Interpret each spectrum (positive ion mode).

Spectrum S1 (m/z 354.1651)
336.156 2
283.127 2
253.118 7 C12H17N2O4+
221.129 7 C12H17N2O2+
207.113 2
182.081 42 C9H12NO3+
173.092 48 C7H13N2O3+
165.055 20 C9H9O3+
147.044 2
145.097 100 C6H13N2O2+
136.076 28 C8H10NO+
127.086 5 C6H11N2O+
123.044 2
120.081 3
110.060 2
101.071 18 C4H9N2O+
100.076 14 C5H10NO+
84.044 4
83.060 3
Identity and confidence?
[M+H]+ of C16H23N3O6; a weak lead is Ala-Thr-Tyr, CC(N)C(=O)NC(C(=O)NC(Cc1ccc(O)cc1)C(=O)O)C(C)O or something close to it. Likely class: Polypeptides. It comes off at 0.7 min.
Structure candidates for C16H23N3O6 [M+H]+, most likely first: 0.07 Thr-Ala-Tyr, CC(NC(=O)C(N)C(C)O)C(=O)NC(Cc1ccc(O)cc1)C(=O)O; 0.04 Ala-Thr-Tyr, CC(N)C(=O)NC(C(=O)NC(Cc1ccc(O)cc1)C(=O)O)C(C)O; 0.89 not listed

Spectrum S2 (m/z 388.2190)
388.219 3 C16H30N5O6+ precursor
371.192 7 C16H27N4O6+
370.208 79 C16H28N5O5+
354.166 13
353.182 17 C16H25N4O5+
336.155 3
308.160 8 C15H22N3O4+
260.160 3
257.124 23 C10H17N4O4+
243.134 32 C11H19N2O4+
242.150 13 C11H20N3O3+
240.098 100 C10H14N3O4+
239.114 44 C10H15N4O3+
223.071 12
222.088 3
212.103 31 C9H14N3O3+
211.119 39
197.128 21 C10H17N2O2+
195.076 17 C9H11N2O3+
167.081 5 C8H11N2O2+
146.092 17 C5H12N3O2+
132.102 36 C6H14NO2+
129.066 91 C5H9N2O2+
128.082 50 C5H10N3O+
101.071 21 C4H9N2O+
86.096 39 C5H12N+
84.044 91 C4H6NO+
83.060 35 C4H7N2+
Best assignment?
[M+H]+ of C16H29N5O6; a weak lead is Gln-Gln-Ile, CCC(C)C(NC(=O)C(CCC(N)=O)NC(=O)C(N)CCC(N)=O)C(=O)O or something close to it. It comes off at 0.8 min.
Structure candidates for C16H29N5O6 [M+H]+, most likely first: 0.28 Gln-Gln-Leu, CC(C)CC(NC(=O)C(CCC(N)=O)NC(=O)C(N)CCC(N)=O)C(=O)O; 0.15 Gln-Gln-Ile, CCC(C)C(NC(=O)C(CCC(N)=O)NC(=O)C(N)CCC(N)=O)C(=O)O; 0.57 not listed

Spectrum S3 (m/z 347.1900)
330.166 8 C14H24N3O6+
329.181 75 C14H25N4O5+
312.154 6 C14H22N3O5+
311.171 6 C14H23N4O4+
284.160 9 C13H22N3O4+
266.149 9 C13H20N3O3+
219.134 14 C9H19N2O4+
216.098 44 C8H14N3O4+
201.124 6 C9H17N2O3+
199.071 19 C8H11N2O4+
198.087 47 C8H12N3O3+
188.103 11 C7H14N3O3+
181.061 12 C8H9N2O3+
180.077 5 C8H10N3O2+
173.128 9 C8H17N2O2+
171.076 26 C7H11N2O3+
170.092 44 C7H12N3O2+
154.050 4 C7H8NO3+
153.066 11 C7H9N2O2+
147.076 6 C5H11N2O3+
132.102 85 C6H14NO2+
129.066 13 C5H9N2O2+
126.055 27 C6H8NO2+
105.066 13 C3H9N2O2+
101.071 14 C4H9N2O+
86.096 100 C5H12N+
84.044 26 C4H6NO+
83.060 30 C4H7N2+
Identity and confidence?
C14H27N4O6+; most likely C14H26N4O6 as [M+H]+. No structure assigned. A better scan would help confirm this. It comes off at 0.8 min.

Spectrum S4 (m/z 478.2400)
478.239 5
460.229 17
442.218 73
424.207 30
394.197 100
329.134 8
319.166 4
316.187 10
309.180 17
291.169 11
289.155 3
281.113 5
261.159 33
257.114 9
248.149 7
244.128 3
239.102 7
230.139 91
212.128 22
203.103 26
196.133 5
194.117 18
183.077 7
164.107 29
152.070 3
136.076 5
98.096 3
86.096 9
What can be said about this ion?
Tentative formulas, best first: C20H36N3O10+ 0.36. Precursor loses H2O to 460.229, 2 H2O to 442.218, 3 H2O to 424.207, C6H10O5 to 316.187. Low-mass fragments fit 86.096 C5H12N+. It comes off at 0.8 min.

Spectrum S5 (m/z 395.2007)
377.191 6 C16H29N2O8+
359.181 14 C16H27N2O7+
341.171 15 C16H25N2O6+
311.159 100 C15H23N2O5+
297.144 6 C14H21N2O5+
295.165 6 C15H23N2O4+
293.149 4 C15H21N2O4+
257.149 3
233.150 9 C10H21N2O4+
230.139 4 C11H20NO4+
215.139 9 C10H19N2O3+
210.113 6 C11H16NO3+
184.061 6 C8H10NO4+
182.081 5 C9H12NO3+
169.133 4
161.092 7 C6H13N2O3+
144.066 8 C6H10NO3+
140.071 4
138.055 3
136.076 6 C8H10NO+
136.039 12 C7H6NO2+
132.102 11 C6H14NO2+
127.039 3
110.060 7 C6H8NO+
98.060 4
97.028 5 C5H5O2+
86.096 11 C5H12N+
84.044 5 C4H6NO+
What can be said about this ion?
C16H31N2O9+; most likely C16H30N2O9 as [M+H]+. No structure assigned. Likely class: Carboxylic acids and derivatives. It comes off at 0.8 min.

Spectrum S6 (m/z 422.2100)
368.182 22 C17H26N3O6+
350.171 16 C17H24N3O5+
338.171 100 C16H24N3O5+
311.159 5 C15H23N2O5+
281.149 21 C14H21N2O4+
255.097 10
245.112 5 C10H17N2O5+
237.087 15
227.103 37 C10H15N2O4+
219.077 30 C11H11N2O3+
209.092 26 C10H13N2O3+
207.076 66 C10H11N2O3+
203.139 5 C9H19N2O3+
191.082 12 C10H11N2O2+
185.128 5 C9H17N2O2+
179.081 88 C9H11N2O2+
174.076 5 C7H12NO4+
163.087 8 C9H11N2O+
156.066 6 C7H10NO3+
138.055 7 C7H8NO2+
136.039 6 C7H6NO2+
132.102 20 C6H14NO2+
129.066 8 C5H9N2O2+
122.060 5 C7H8NO+
108.044 6 C6H6NO+
101.071 8 C4H9N2O+
86.097 20 C5H12N+
85.040 21 C3H5N2O+
Identity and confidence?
C17H32N3O9+; most likely C17H31N3O9 as [M+H]+. No structure assigned. A better scan would help confirm this. It comes off at 0.8 min.

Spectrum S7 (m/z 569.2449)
569.244 11 C25H37N4O11+ precursor
551.234 35 C25H35N4O10+
533.224 72 C25H33N4O9+
516.197 19 C25H30N3O9+
515.214 11 C25H31N4O8+
498.186 28 C25H28N3O8+
486.184 9
485.201 21
468.176 24 C24H26N3O7+
405.164 16
390.167 32 C19H24N3O6+
389.182 9 C19H25N4O5+
291.131 11
289.117 12 C15H17N2O4+
279.133 27 C14H19N2O4+
228.087 15 C10H14NO5+
220.061 17 C11H10NO4+
210.076 10 C10H12NO4+
209.092 45 C10H13N2O3+
208.108 12 C10H14N3O2+
192.065 46 C10H10NO3+
182.081 100 C9H12NO3+
181.097 31 C9H13N2O2+
165.055 27 C9H9O3+
164.071 10 C9H10NO2+
144.065 10 C6H10NO3+
136.075 31 C8H10NO+
97.028 12 C5H5O2+
Best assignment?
C25H37N4O11+; most likely C25H36N4O11 as [M+H]+. No structure assigned. It comes off at 0.8 min.
Structure candidates for C25H36N4O11 [M+H]+, most likely first: 0.11 NC(=O)CCC(NCC(=O)C(O)C(O)C(O)CO)C(=O)N1CCCC1C(=O)NC(Cc1ccc(O)cc1)C(=O)O (in silico); 0.89 not listed

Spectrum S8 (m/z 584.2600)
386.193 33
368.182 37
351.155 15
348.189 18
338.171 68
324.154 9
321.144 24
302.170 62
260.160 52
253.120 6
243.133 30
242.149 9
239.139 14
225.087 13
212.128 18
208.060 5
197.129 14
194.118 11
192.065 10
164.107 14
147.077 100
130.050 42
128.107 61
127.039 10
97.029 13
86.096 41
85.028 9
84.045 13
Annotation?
Low-mass fragments fit 130.050 C5H8NO3+, 86.096 C5H12N+, 85.028 C4H5O2+, 84.045 C4H6NO+. It comes off at 0.7 min.

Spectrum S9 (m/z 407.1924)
390.166 5 C19H24N3O6+
389.182 88 C19H25N4O5+
372.155 3
279.133 14 C14H19N2O4+
226.119 13 C10H16N3O3+
209.092 66 C10H13N2O3+
208.108 81 C10H14N3O2+
182.081 100 C9H12NO3+
181.097 90 C9H13N2O2+
180.113 60 C9H14N3O+
165.055 43 C9H9O3+
147.044 4 C9H7O2+
136.076 59 C8H10NO+
129.066 4 C5H9N2O2+
123.044 4 C7H7O2+
119.049 4
84.044 16 C4H6NO+
83.060 39 C4H7N2+
What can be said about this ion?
[M+H]+ of C19H26N4O6; a weak lead is Gln-Pro-Tyr, NC(=O)CCC(N)C(=O)N1CCCC1C(=O)NC(Cc1ccc(O)cc1)C(=O)O or something close to it. It comes off at 0.8 min.
Structure candidates for C19H26N4O6 [M+H]+, most likely first: 0.68 Gln-Pro-Tyr, NC(=O)CCC(N)C(=O)N1CCCC1C(=O)NC(Cc1ccc(O)cc1)C(=O)O; 0.32 not listed

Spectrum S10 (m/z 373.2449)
260.161 13 C11H22N3O4+
260.125 3
256.129 2
227.175 10 C12H23N2O2+
199.180 38 C11H23N2O+
185.093 3
157.098 4 C7H13N2O2+
147.076 100 C5H11N2O3+
130.050 50 C5H8NO3+
101.071 4
86.096 87 C5H12N+
84.044 10 C4H6NO+
Best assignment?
[M+H]+ of C17H32N4O5; a weak lead is Ile-Ile-Gln, CCC(C)C(N)C(=O)NC(C(=O)NC(CCC(N)=O)C(=O)O)C(C)CC or something close to it. Likely class: Polypeptides. It comes off at 0.8 min.
Structure candidates for C17H32N4O5 [M+H]+, most likely first: 0.12 Leu-Leu-Gln, CC(C)CC(N)C(=O)NC(CC(C)C)C(=O)NC(CCC(N)=O)C(=O)O; 0.09 Ile-Ile-Gln, CCC(C)C(N)C(=O)NC(C(=O)NC(CCC(N)=O)C(=O)O)C(C)CC; 0.08 Leu-Ile-Gln, CCC(C)C(NC(=O)C(N)CC(C)C)C(=O)NC(CCC(N)=O)C(=O)O; 0.07 Ile-Leu-Gln, CCC(C)C(N)C(=O)NC(CC(C)C)C(=O)NC(CCC(N)=O)C(=O)O; 0.64 not listed

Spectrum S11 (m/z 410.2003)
410.201 100 C16H29N5NaO6+ precursor
392.192 4
311.178 7
310.175 2
297.116 94 C10H18N4NaO5+
280.090 17 C10H15N3NaO5+
279.105 9 C10H16N4NaO4+
263.064 3
262.080 2
252.097 2
251.112 3
214.127 7 C6H17N5NaO2+
213.123 6 C10H17N2O3+
198.131 4
197.129 4
170.137 3
169.134 3
169.059 10 C5H10N2NaO3+
152.032 4 C5H7NNaO3+
151.048 5 C5H8N2NaO2+
123.053 8 C4H8N2NaO+
What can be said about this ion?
C16H29N5NaO6+; most likely C16H29N5O6 as [M+Na]+. No structure assigned. Another ion of the same compound would help confirm this. It comes off at 0.8 min.

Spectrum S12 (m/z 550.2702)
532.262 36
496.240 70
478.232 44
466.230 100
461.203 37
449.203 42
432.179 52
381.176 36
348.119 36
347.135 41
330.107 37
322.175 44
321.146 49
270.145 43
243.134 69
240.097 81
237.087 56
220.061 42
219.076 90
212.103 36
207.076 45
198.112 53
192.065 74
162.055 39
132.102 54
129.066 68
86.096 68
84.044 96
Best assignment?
Precursor loses H2O to 532.262, 3 H2O to 496.240. Low-mass fragments fit 86.096 C5H12N+, 84.044 C4H6NO+. It comes off at 0.8 min.

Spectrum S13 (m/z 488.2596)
488.261 9 C22H38N3O9+ precursor
470.249 13 C22H36N3O8+
452.239 94 C22H34N3O7+
434.228 46 C22H32N3O6+
404.218 100 C21H30N3O5+
339.155 10 C16H23N2O6+
337.176 16 C17H25N2O5+
326.207 11 C16H28N3O4+
319.165 10
309.180 86 C16H25N2O4+
291.170 48 C16H23N2O3+
289.154 20
261.159 74 C15H21N2O2+
248.149 11 C11H22NO5+
239.103 7 C11H15N2O4+
230.139 100 C11H20NO4+
229.155 14 C11H21N2O3+
213.123 72 C10H17N2O3+
212.128 46 C11H18NO3+
211.144 9 C11H19N2O2+
194.118 44 C11H16NO2+
183.149 6 C10H19N2O+
164.107 32 C10H14NO+
152.071 5 C8H10NO2+
126.055 6 C6H8NO2+
116.071 25 C5H10NO2+
98.060 8 C5H8NO+
86.097 15 C5H12N+
Annotation?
C22H38N3O9+; most likely C22H37N3O9 as [M+H]+. No structure assigned. It comes off at 0.8 min.
Structure candidates for C22H37N3O9 [M+H]+, most likely first: 0.09 CC(C)CC(NCC(=O)C(O)C(O)C(O)CO)C(=O)N1CCCC1C(=O)N1CCCC1C(=O)O (in silico); 0.05 CCC(C)C(NCC(=O)C(O)C(O)C(O)CO)C(=O)N1CCCC1C(=O)N1CCCC1C(=O)O (in silico); 0.86 not listed

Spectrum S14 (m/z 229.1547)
229.155 14 C11H21N2O3+ precursor
116.071 100 C5H10NO2+
86.096 63 C5H12N+
Which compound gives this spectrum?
Composition C11H21N2O3+; not identified further. Likely class: Carboxylic acids and derivatives. Possibly formed in the source. It comes off at 0.8 min.

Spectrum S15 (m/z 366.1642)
366.167 21 C17H24N3O6+ precursor
330.172 3
282.152 17
279.133 76 C14H19N2O4+
185.092 49 C8H13N2O3+
182.081 15 C9H12NO3+
165.055 8 C9H9O3+
157.097 100 C7H13N2O2+
151.095 3
136.076 20 C8H10NO+
What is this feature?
[M+H]+ of C17H23N3O6; a weak lead is Ser-Pro-Tyr, NC(CO)C(=O)N1CCCC1C(=O)NC(Cc1ccc(O)cc1)C(=O)O or something close to it. Likely class: Polypeptides. It comes off at 0.8 min.
Structure candidates for C17H23N3O6 [M+H]+, most likely first: 0.67 Ser-Pro-Tyr, NC(CO)C(=O)N1CCCC1C(=O)NC(Cc1ccc(O)cc1)C(=O)O; 0.33 not listed

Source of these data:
Species: Zea mays, Bacillus subtilis
MS platform: Q-Exactive
Preparation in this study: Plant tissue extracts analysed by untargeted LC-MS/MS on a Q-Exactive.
Time: time point T1
Material: seed
Project: Corn Time Laps II
